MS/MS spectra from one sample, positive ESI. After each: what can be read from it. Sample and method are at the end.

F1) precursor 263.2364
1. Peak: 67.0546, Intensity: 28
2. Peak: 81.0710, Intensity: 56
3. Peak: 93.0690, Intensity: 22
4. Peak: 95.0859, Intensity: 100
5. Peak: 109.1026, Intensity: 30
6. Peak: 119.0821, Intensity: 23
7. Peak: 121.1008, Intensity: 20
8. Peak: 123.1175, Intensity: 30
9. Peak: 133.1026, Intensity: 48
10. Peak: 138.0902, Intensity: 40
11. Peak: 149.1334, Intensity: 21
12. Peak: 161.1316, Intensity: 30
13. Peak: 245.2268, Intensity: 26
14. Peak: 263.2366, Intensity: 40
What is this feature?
The ion is C18H31O+. Likely class: Fatty Acyls. tR 8.2 min.
Assigned peaks: 263.2366 C18H31O+ precursor; 245.2268 C18H29+; 161.1316 C12H17+; 123.1175 C9H15+; 121.1008 C9H13+; 95.0859 C7H11+; 93.0690 C7H9+; 67.0546 C5H7+

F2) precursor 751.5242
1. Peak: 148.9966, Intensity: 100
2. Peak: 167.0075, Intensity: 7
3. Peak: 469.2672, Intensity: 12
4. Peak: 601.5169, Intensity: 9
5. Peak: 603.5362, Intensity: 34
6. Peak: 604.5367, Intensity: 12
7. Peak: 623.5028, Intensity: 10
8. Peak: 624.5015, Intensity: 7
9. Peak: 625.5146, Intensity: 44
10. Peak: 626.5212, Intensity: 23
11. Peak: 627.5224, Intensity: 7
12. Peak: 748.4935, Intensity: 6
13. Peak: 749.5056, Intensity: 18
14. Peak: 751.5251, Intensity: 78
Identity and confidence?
Likely formula C41H77O8P ([M+Na]+, ion C41H77NaO8P+). Likely class: Glycerophospholipids. tR 10.8 min.
Assigned peaks: 751.5251 C41H77NaO8P+ precursor; 626.5212 C39H71NaO4+•; 603.5362 C39H71O4+; 167.0075 C2H9NaO5P+; 148.9966 C2H7NaO4P+
Candidates for C41H77O8P [M+Na]+, with the chance of each: CCCCCCCCC=CCCCCCCCC(=O)OCC(COP(=O)(O)OCC)OC(=O)CCCCCCCC=CCCCCCCCC (0.30); CCCCCCCCC=CCCCCCCCC(=O)OCC(COP(=O)(OC)OC)OC(=O)CCCCCCCC=CCCCCCCCC (0.07); none of these (0.63)

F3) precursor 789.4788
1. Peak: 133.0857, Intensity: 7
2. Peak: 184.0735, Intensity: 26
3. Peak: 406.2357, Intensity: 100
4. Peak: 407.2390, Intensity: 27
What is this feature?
[2M+Na]+ of C24H33NO3; probably guineensine, CC(C)CNC(=O)C=CC=CCCCCCCC=Cc1ccc2c(c1)OCO2 or a near isomer. Likely class: Benzodioxoles. Another ion of the same compound would help confirm this. tR 8.0 min.

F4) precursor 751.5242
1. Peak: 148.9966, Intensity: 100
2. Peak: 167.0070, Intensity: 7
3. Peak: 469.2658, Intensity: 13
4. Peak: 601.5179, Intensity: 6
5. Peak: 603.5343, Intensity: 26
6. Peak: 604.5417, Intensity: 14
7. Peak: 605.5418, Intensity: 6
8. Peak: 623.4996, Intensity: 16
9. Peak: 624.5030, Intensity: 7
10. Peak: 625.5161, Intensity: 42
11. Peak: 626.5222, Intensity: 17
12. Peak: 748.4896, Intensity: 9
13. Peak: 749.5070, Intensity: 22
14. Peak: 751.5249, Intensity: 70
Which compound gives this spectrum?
Likely formula C41H77O8P ([M+Na]+, ion C41H77NaO8P+). Likely class: Glycerophospholipids. tR 10.3 min.
Assigned peaks: 751.5249 C41H77NaO8P+ precursor; 167.0070 C2H9NaO5P+; 148.9966 C2H7NaO4P+
Candidates for C41H77O8P [M+Na]+, with the chance of each: CCCCCCCCC=CCCCCCCCC(=O)OCC(COP(=O)(O)OCC)OC(=O)CCCCCCCC=CCCCCCCCC (0.30); CCCCCCCCC=CCCCCCCCC(=O)OCC(COP(=O)(OC)OC)OC(=O)CCCCCCCC=CCCCCCCCC (0.07); none of these (0.63)

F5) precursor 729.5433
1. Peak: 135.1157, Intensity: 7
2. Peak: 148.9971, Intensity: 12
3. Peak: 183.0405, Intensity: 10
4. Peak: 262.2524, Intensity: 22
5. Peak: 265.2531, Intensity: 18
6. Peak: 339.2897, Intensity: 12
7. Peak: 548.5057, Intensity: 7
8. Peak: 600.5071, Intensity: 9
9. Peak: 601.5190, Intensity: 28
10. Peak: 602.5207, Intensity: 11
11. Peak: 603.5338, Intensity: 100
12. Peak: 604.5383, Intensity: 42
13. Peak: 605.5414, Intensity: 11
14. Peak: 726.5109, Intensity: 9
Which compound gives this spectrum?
Tentatively CCCCCC=CCC=CCCCCCCCC(=O)OC(COC(=O)CCCCCCCCCCCCCCCCC)COP(=O)(O)OCC or a related isomer (C41H77O8P, [M+H]+). tR 10.2 min.
Assigned peaks: 603.5338 C39H71O4+; 601.5190 C39H69O4+; 339.2897 C21H39O3+; 265.2531 C18H33O+; 183.0405 C5H12O5P+; 135.1157 C10H15+
Candidates for C41H77O8P [M+H]+, with the chance of each: CCCCCC=CCC=CCCCCCCCC(=O)OC(COC(=O)CCCCCCCCCCCCCCCCC)COP(=O)(O)OCC (0.61); none of these (0.39)

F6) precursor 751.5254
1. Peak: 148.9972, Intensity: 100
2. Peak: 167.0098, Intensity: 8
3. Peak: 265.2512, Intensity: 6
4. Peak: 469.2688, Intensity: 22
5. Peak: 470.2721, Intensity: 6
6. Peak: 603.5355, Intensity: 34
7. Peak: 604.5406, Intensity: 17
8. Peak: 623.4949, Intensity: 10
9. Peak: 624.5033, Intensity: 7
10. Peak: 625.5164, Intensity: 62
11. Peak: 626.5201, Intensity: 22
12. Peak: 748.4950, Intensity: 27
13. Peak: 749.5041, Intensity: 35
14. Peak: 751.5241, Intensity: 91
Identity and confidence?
Likely formula C41H77O8P ([M+Na]+, ion C41H77NaO8P+). Likely class: Glycerophospholipids. tR 11.4 min.
Assigned peaks: 751.5241 C41H77NaO8P+ precursor; 603.5355 C39H71O4+; 148.9972 C2H7NaO4P+
Candidates for C41H77O8P [M+Na]+, with the chance of each: CCCCCCCCC=CCCCCCCCC(=O)OCC(COP(=O)(O)OCC)OC(=O)CCCCCCCC=CCCCCCCCC (0.30); CCCCCCCCC=CCCCCCCCC(=O)OCC(COP(=O)(OC)OC)OC(=O)CCCCCCCC=CCCCCCCCC (0.07); none of these (0.63)

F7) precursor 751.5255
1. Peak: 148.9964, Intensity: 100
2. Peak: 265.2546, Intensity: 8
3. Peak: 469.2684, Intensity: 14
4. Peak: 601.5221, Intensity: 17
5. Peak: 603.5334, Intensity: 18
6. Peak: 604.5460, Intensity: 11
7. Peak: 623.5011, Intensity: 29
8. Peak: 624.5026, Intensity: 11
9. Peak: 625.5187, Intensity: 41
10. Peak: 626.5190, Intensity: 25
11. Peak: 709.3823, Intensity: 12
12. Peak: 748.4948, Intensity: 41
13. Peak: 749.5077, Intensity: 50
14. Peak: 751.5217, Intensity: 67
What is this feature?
Likely formula C41H77O8P ([M+Na]+, ion C41H77NaO8P+). Likely class: Glycerophospholipids. tR 13.1 min.
Assigned peaks: 751.5217 C41H77NaO8P+ precursor; 626.5190 C39H71NaO4+•; 148.9964 C2H7NaO4P+
Candidates for C41H77O8P [M+Na]+, with the chance of each: CCCCCCCCC=CCCCCCCCC(=O)OCC(COP(=O)(O)OCC)OC(=O)CCCCCCCC=CCCCCCCCC (0.30); CCCCCCCCC=CCCCCCCCC(=O)OCC(COP(=O)(OC)OC)OC(=O)CCCCCCCC=CCCCCCCCC (0.07); none of these (0.63)

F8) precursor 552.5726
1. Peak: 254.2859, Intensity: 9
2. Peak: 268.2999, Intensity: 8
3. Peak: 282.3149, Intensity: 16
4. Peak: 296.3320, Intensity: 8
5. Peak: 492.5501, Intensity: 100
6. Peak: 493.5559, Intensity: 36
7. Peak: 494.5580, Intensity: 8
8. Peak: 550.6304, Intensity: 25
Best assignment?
Best ion formula, uncertain: C36H74NO2+. tR 11.7 min.
Assigned peaks: 492.5501 C34H70N+; 296.3320 C20H42N+; 282.3149 C19H40N+; 268.2999 C18H38N+

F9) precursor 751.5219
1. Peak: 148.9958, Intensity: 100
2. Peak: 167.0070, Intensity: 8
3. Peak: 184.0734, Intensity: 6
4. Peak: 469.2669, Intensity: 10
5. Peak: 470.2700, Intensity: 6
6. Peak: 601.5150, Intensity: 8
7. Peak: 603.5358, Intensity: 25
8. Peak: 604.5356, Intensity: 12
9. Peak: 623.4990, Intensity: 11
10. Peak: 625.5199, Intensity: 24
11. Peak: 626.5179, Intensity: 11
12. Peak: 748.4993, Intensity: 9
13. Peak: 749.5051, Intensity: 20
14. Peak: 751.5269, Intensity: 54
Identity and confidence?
Likely formula C41H77O8P ([M+Na]+, ion C41H77NaO8P+). Likely class: Glycerophospholipids. tR 9.4 min.
Assigned peaks: 751.5269 C41H77NaO8P+ precursor; 603.5358 C39H71O4+; 167.0070 C2H9NaO5P+; 148.9958 C2H7NaO4P+
Candidates for C41H77O8P [M+Na]+, with the chance of each: CCCCCCCCC=CCCCCCCCC(=O)OCC(COP(=O)(O)OCC)OC(=O)CCCCCCCC=CCCCCCCCC (0.30); CCCCCCCCC=CCCCCCCCC(=O)OCC(COP(=O)(OC)OC)OC(=O)CCCCCCCC=CCCCCCCCC (0.07); none of these (0.63)

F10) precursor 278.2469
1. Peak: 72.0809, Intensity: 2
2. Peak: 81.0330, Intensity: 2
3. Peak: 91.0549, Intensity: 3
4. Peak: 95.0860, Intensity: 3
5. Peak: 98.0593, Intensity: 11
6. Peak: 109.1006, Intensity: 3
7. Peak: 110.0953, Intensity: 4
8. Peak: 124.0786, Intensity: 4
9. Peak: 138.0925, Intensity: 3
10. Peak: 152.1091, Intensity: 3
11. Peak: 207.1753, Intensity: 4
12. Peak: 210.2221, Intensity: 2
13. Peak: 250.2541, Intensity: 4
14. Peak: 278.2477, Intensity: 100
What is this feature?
A weak lead: FA 14:2 amide of pyrrolidine, C18H31NO, [M+H]+. tR 8.2 min.
Assigned peaks: 278.2477 C18H32NO+ precursor; 210.2221 C14H28N+; 110.0953 C7H12N+; 109.1006 C8H13+; 98.0593 C5H8NO+; 95.0860 C7H11+; 91.0549 C7H7+; 81.0330 C5H5O+; 72.0809 C4H10N+

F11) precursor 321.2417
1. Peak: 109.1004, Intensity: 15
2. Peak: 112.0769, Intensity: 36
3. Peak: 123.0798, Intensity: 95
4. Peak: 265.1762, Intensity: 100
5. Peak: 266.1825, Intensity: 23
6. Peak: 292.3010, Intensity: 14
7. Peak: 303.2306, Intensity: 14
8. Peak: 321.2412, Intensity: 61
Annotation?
The ion is C20H33O3+. tR 9.3 min.

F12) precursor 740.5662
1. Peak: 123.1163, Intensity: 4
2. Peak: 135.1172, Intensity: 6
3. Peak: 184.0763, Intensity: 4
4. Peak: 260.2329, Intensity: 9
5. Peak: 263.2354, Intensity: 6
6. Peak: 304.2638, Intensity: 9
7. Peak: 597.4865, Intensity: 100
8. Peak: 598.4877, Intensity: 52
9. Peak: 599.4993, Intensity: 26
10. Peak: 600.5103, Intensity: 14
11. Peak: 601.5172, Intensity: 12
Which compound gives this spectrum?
Probably HexCer 34:0;O3, C40H79NO9, as [M+Na]+. Another ion of the same compound would help confirm this. tR 10.1 min.
Assigned peaks: 304.2638 C20H34NO+; 260.2329 C16H31NNa+; 184.0763 C12H10NO+; 135.1172 C10H15+; 123.1163 C9H15+

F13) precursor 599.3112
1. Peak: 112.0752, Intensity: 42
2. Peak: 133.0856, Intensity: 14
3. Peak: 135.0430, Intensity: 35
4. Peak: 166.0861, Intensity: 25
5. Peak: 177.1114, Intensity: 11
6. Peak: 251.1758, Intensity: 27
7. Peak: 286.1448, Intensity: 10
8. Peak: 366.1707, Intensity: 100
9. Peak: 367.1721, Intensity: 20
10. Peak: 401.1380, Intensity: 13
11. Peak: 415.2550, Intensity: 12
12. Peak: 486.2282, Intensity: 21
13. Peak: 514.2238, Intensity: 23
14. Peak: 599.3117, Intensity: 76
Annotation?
Likely formula C36H42N2O6 ([M+H]+, ion C36H43N2O6+). Likely class: Benzodioxoles. tR 7.7 min.
Assigned peaks: 599.3117 C36H43N2O6+ precursor; 415.2550 C24H35N2O4+; 401.1380 C25H21O5+; 251.1758 C14H23N2O2+; 166.0861 C9H12NO2+; 135.0430 C8H7O2+; 112.0752 C6H10NO+
Candidates for C36H42N2O6 [M+H]+, with the chance of each: O=C(C1C(C=Cc2ccc3c(c2)OCO3)C(CCC=Cc2ccc3c(c2)OCO3)C1C(=O)N1CCCCC1)N1CCCCC1 (in silico) (0.11); O=C(C1C=CC(c2ccc3c(c2)OCO3)C(CCC=Cc2ccc3c(c2)OCO3)C1C(=O)N1CCCCC1)N1CCCCC1 (in silico) (0.04); none of these (0.85)

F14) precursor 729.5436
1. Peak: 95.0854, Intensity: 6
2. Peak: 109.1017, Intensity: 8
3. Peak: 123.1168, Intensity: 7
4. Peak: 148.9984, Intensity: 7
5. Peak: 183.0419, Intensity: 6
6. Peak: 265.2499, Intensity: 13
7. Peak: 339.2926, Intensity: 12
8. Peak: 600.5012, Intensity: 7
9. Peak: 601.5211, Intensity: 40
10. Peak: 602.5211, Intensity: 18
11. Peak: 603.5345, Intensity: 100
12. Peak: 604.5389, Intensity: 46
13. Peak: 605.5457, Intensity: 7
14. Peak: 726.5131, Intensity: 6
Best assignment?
Tentatively CCCCCC=CCC=CCCCCCCCC(=O)OC(COC(=O)CCCCCCCCCCCCCCCCC)COP(=O)(O)OCC or a related isomer (C41H77O8P, [M+H]+). tR 9.1 min.
Assigned peaks: 605.5457 C39H73O4+; 603.5345 C39H71O4+; 602.5211 C39H70O4+•; 601.5211 C39H69O4+; 265.2499 C18H33O+; 148.9984 C4H6O4P+; 123.1168 C9H15+; 109.1017 C8H13+; 95.0854 C7H11+
Candidates for C41H77O8P [M+H]+, with the chance of each: CCCCCC=CCC=CCCCCCCCC(=O)OC(COC(=O)CCCCCCCCCCCCCCCCC)COP(=O)(O)OCC (0.63); none of these (0.37)

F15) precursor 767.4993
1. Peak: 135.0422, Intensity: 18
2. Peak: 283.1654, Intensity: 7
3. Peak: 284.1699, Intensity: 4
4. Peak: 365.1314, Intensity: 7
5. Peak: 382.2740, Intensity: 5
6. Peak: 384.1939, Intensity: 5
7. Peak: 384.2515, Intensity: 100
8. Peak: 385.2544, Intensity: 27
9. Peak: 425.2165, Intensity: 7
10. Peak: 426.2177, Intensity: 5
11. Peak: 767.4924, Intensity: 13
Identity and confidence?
Best ion formula, uncertain: C48H67N2O6+. Another ion of the same compound would help confirm this. tR 8.0 min.
Assigned peaks: 767.4924 C48H67N2O6+ precursor; 384.2515 C24H34NO3+; 384.1939 C26H26NO2+; 382.2740 C25H36NO2+; 365.1314 C29H17+; 283.1654 C14H23N2O4+

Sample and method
Source given for the study: food metagenome
Mass spectrometer: maXis
Material: Palm_hearts_cooked_assume_fat_not_added_in_cooking
Method: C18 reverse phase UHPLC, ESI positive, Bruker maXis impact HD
Setting: solid material, frozen
Extract: ethanol-water (19:1)
Food category: food_source_plant
Data set: GFOP - Food - Beverage - Data set 1
MassIVE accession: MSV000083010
